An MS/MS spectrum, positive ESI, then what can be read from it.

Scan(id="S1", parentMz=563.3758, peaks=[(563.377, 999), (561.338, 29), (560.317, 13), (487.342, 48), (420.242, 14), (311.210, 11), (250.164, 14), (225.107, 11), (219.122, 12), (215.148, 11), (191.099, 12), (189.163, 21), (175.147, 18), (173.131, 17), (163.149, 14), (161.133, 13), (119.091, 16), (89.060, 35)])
Composition C27H56NaO10+; not identified further. This ion alone may not settle the call. Eluted at 3.0 min.

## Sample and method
Sample origin: Homo sapiens
MS platform: maXis
Study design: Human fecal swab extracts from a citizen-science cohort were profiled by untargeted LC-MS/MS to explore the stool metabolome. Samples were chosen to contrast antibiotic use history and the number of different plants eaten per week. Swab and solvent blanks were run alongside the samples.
Extract: 90% ethanol
Material: feces (swab extract)
Dataset: AMG 500 09202016
